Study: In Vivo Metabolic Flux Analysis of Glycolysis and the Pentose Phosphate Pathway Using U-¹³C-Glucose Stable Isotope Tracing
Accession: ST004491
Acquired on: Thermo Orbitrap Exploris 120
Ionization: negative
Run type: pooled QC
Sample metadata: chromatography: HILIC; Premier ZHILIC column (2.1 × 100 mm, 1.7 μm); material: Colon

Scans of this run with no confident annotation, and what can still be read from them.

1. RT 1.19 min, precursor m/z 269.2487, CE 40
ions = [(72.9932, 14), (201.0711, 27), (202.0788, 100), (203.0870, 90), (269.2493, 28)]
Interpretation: Ion formula probably C17H33O2-. Much of the strong signal is not assigned to this ion. The spectrum may be mixed.

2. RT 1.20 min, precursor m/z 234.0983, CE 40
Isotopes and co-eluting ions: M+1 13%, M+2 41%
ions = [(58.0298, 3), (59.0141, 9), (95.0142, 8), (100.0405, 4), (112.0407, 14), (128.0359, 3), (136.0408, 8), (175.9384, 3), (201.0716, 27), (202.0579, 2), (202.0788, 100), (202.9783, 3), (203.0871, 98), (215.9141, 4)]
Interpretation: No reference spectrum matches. No confident formula. Small ions: 112.0407 C5H6NO2-, 59.0141 C2H3O2-.

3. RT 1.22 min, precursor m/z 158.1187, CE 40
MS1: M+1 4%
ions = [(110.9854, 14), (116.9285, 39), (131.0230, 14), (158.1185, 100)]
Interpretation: Ion formula probably C8H16NO2-.

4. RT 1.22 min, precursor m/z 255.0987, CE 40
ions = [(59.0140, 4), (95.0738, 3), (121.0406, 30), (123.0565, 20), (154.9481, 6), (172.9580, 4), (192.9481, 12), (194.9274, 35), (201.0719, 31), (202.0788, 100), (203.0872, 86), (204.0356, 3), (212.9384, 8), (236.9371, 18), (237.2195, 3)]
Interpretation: Ion formula probably C11H15N2O5-. The spectrum may be mixed.

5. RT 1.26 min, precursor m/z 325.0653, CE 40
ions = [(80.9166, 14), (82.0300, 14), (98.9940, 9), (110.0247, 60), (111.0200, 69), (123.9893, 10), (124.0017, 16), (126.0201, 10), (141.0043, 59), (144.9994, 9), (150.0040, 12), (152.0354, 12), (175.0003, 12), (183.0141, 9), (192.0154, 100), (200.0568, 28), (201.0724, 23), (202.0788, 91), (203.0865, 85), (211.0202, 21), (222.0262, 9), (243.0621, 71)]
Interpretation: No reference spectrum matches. No confident formula. Small ions: 126.0201 C5H4NO3-, 111.0200 C4H3N2O2-, 110.0247 C5H4NO2-, 82.0300 C4H4NO-. The spectrum may be mixed.

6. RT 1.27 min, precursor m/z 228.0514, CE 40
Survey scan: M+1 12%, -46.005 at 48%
ions = [(57.0348, 4), (59.0140, 6, "C2H3O2-"), (68.9983, 12, "C3HO2-"), (82.0298, 10, "C4H4NO-"), (83.0014, 4), (96.0456, 16, "C5H6NO-"), (96.9932, 11, "C4HO3-"), (98.0250, 7, "C4H4NO2-"), (99.0091, 4), (112.0404, 10, "C5H6NO2-"), (113.0247, 2), (124.0408, 2), (125.0134, 2), (126.0202, 4, "C5H4NO3-"), (140.0353, 25, "C6H6NO3- (loss of C3H4O3)"), (148.9845, 2), (168.0303, 100, "C7H6NO4- (loss of C2H4O2)"), (201.0713, 20), (202.0788, 58), (202.1026, 3), (203.0870, 57), (228.0510, 50, "C9H10NO6- (precursor)")]
Interpretation: Ion formula probably C9H10NO6-. Another ion of the same compound would help confirm this. Confidence 0.78.

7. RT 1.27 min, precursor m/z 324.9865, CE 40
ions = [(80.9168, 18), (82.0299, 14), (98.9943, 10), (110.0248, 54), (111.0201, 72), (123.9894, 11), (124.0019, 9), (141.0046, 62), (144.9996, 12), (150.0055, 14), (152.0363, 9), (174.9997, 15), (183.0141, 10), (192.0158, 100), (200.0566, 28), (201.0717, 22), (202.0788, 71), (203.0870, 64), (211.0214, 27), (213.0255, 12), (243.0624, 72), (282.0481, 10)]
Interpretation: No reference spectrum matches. No confident formula. Small ions: 111.0201 C4H3N2O2-, 110.0248 C5H4NO2-, 82.0299 C4H4NO-. The spectrum may be mixed.

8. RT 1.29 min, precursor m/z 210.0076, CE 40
ions = [(61.9885, 4), (78.9859, 2, "CH3O2S-"), (79.9574, 27), (80.9652, 23, "HO3S-"), (86.0248, 1), (88.0044, 2, "C2H2NO3-"), (94.9810, 3, "CH3O3S-"), (102.0196, 2, "C3H4NO3-"), (106.9810, 14, "C2H3O3S-"), (108.9967, 6, "C2H5O3S-"), (149.9868, 34, "C3H4NO4S- (loss of C2H4O2)"), (201.0708, 12), (202.0788, 35), (203.0868, 37), (210.0079, 100, "C5H8NO6S- (precursor)")]
Interpretation: Composition C5H8NO6S-; not identified further. Likely class: Carboxylic acids and derivatives. Confidence 1.00.

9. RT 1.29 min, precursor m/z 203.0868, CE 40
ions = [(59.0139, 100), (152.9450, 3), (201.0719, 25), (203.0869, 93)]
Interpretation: Ion formula probably C16H11-. Possibly formed in the source. The spectrum may be mixed.

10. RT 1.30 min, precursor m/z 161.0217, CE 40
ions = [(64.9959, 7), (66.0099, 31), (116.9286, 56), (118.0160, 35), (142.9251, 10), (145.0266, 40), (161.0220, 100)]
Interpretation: Ion formula probably C5HN6O-. The spectrum may be mixed.

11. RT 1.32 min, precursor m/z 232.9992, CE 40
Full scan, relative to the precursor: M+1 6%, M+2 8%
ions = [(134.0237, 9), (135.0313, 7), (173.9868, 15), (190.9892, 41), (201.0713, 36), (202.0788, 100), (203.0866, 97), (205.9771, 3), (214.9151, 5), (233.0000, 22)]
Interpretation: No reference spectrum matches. No confident formula. Precursor loses C2H2O to 190.9892. Small ions: 135.0313 C5H3N4O-.

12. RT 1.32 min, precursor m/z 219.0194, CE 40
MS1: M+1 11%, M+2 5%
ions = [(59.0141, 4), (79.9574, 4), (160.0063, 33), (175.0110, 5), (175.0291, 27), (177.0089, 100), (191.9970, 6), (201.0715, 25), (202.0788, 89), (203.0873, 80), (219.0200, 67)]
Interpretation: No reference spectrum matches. No confident formula. Precursor loses C2H2O to 177.0089, CO2 to 175.0291.

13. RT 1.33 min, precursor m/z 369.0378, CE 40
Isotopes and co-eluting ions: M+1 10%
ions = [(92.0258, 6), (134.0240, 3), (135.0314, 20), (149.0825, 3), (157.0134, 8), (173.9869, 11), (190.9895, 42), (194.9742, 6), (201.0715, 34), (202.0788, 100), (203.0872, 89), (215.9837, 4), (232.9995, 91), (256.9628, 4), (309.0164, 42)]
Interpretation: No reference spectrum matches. No confident formula. Precursor loses C2H4O2 to 309.0164. Small ions: 135.0314 C5H3N4O-, 92.0258 C4H2N3-.

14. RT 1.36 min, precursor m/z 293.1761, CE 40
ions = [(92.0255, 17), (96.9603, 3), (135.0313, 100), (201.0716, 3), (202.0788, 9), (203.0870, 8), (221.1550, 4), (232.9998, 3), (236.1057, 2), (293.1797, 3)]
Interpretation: Ion formula probably C17H25O4-. The call may need more than this one scan. Much of the strong signal is not assigned to this ion. The spectrum may be mixed.

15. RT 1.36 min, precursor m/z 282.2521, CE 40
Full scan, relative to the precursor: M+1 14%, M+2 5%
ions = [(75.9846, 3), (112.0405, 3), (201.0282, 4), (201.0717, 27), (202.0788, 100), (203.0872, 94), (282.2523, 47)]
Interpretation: Composition C18H33O2-; not identified further. The selected precursor is its M+1 isotope peak.

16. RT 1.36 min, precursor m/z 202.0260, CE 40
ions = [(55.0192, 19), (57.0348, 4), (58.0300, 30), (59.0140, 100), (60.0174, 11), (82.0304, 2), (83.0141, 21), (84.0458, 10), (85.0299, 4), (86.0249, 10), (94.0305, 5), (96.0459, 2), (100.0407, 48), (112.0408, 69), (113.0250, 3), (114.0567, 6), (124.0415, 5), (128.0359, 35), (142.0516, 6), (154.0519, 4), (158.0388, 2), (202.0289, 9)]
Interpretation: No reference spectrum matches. No confident formula. Small ions: 112.0408 C5H6NO2-, 100.0407 C4H6NO2-, 86.0249 C3H4NO2-, 84.0458 C4H6NO-, 83.0141 C4H3O2-, 59.0140 C2H3O2-, 58.0300 C2H4NO-, 55.0192 C3H3O-. The spectrum may be mixed.

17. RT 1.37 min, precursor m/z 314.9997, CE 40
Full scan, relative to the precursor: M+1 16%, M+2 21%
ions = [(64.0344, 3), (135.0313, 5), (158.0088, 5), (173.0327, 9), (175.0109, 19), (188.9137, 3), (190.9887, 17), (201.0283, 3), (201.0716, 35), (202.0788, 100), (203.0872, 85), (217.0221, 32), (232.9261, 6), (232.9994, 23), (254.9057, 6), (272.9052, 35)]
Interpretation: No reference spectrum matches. No confident formula. Precursor loses H3PO4 to 217.0221.

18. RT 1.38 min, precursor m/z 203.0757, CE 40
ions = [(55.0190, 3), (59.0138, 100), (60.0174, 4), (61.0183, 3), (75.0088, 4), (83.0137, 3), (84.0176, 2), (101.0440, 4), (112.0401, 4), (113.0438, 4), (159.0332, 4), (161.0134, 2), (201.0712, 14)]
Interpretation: Ion formula probably C8H12NO5-. The selected precursor is its M+1 isotope peak. Confidence 0.71. The spectrum may be mixed.

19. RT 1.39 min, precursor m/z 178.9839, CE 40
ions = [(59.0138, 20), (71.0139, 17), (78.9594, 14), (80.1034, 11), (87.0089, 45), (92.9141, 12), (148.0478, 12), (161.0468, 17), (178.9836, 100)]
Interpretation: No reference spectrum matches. Tentative formulas, best first: C5H7O3S2- 0.22. The spectrum may be mixed.

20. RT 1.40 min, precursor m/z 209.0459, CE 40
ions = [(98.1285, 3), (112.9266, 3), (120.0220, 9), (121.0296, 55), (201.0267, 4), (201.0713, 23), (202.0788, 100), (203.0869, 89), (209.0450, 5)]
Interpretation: Likely formula C10H10O5 ([M-H]-, ion C10H9O5-). Much of the strong signal is not assigned to this ion. The spectrum may be mixed.

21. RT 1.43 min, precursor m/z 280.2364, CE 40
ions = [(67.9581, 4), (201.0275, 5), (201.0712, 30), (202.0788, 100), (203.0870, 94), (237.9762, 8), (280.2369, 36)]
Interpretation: Ion formula probably C18H31O2-. The selected precursor is its M+1 isotope peak.

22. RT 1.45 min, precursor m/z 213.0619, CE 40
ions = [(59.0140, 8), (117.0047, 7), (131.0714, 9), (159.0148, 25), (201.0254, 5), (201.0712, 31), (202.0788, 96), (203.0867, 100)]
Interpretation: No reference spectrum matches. No confident formula. Small ions: 59.0140 C2H3O2-. The spectrum may be mixed.
